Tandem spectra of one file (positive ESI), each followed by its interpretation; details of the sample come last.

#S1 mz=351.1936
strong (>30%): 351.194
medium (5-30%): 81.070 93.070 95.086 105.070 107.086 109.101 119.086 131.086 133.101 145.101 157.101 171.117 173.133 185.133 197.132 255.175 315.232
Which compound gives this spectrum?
Low-mass fragments fit 173.133 C13H17+, 171.117 C13H15+, 157.101 C12H13+, 133.101 C10H13+, 131.086 C10H11+, 119.086 C9H11+, 109.101 C8H13+, 107.086 C8H11+, 105.070 C8H9+, 95.086 C7H11+, 93.070 C7H9+, 81.070 C6H9+. Formula: undetermined. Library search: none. Retention time: 10.7 min.

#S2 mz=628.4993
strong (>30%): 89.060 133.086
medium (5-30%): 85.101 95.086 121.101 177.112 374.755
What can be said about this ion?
Low-mass fragments fit 133.086 C6H13O3+, 121.101 C9H13+, 95.086 C7H11+, 89.060 C4H9O2+, 85.101 C6H13+. Possible markers: 133.086 (polyethylene glycol unit), 89.060 (polyethylene glycol unit). Formula: undetermined. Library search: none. Retention time: 11.3 min.

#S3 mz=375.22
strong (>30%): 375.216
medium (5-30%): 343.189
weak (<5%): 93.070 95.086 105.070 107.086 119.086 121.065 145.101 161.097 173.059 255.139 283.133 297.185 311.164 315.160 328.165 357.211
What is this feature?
Low-mass fragments fit 121.065 C8H9O+, 119.086 C9H11+, 107.086 C8H11+, 105.070 C8H9+, 95.086 C7H11+, 93.070 C7H9+. Formula: undetermined. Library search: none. Retention time: 10.1 min.

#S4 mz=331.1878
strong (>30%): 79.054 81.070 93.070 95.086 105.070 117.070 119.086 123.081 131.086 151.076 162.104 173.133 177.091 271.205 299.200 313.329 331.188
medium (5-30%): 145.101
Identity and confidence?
Low-mass fragments fit 173.133 C13H17+, 131.086 C10H11+, 123.081 C8H11O+, 119.086 C9H11+, 117.070 C9H9+, 105.070 C8H9+, 95.086 C7H11+, 93.070 C7H9+, 81.070 C6H9+, 79.054 C6H7+. Formula: undetermined. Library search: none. Retention time: 10.7 min.

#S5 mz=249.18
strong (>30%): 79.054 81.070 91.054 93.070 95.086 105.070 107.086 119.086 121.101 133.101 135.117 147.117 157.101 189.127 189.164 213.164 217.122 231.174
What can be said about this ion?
Formula: undetermined. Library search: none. Retention time: 9.3 min.

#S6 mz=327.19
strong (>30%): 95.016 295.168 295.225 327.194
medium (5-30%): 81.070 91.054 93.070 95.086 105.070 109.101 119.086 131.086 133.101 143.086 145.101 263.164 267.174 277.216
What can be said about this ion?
Low-mass fragments fit 143.086 C11H11+, 133.101 C10H13+, 131.086 C10H11+, 119.086 C9H11+, 109.101 C8H13+, 105.070 C8H9+, 95.086 C7H11+, 93.070 C7H9+, 91.054 C7H7+, 81.070 C6H9+. Possible markers: 91.054 (benzyl or tropylium). Formula: undetermined. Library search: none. Retention time: 10.6 min.

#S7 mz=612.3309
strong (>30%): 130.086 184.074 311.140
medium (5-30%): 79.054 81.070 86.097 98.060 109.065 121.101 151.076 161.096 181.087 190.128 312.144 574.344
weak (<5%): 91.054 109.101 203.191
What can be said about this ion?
Low-mass fragments fit 130.086 C6H12NO2+, 121.101 C9H13+, 109.065 C7H9O+, 98.060 C5H8NO+, 86.097 C5H12N+, 81.070 C6H9+, 79.054 C6H7+. Formula: undetermined. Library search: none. Retention time: 10.2 min.

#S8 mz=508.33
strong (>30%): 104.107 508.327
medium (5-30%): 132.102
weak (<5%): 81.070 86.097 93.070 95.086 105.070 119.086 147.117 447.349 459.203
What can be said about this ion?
Low-mass fragments fit 132.102 C6H14NO2+, 104.107 C5H14NO+. Possible markers: 104.107 (choline). Formula: undetermined. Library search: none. Retention time: 9.6 min.

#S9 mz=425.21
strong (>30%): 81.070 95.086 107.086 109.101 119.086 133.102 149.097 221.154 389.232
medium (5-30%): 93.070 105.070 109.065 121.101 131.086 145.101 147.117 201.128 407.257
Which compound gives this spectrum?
Low-mass fragments fit 149.097 C10H13O+, 147.117 C11H15+, 133.102 C10H13+, 131.086 C10H11+, 121.101 C9H13+, 119.086 C9H11+, 109.101 C8H13+, 109.065 C7H9O+, 107.086 C8H11+, 105.070 C8H9+, 95.086 C7H11+, 93.070 C7H9+, 81.070 C6H9+. Formula: undetermined. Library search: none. Retention time: 10.8 min.

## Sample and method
Source given for the study: environmental samples
Acquired on: Q Exactive
Preparation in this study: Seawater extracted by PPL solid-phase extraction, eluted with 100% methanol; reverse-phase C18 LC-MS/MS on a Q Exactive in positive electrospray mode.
Sample metadata: material: seawater dissolved organic matter; method: C18 reverse phase, positive ESI, Q Exactive; extract: PPL solid-phase extraction, methanol elution; latitude and longitude as deposited: 34.85 N, 121.43 W
Project: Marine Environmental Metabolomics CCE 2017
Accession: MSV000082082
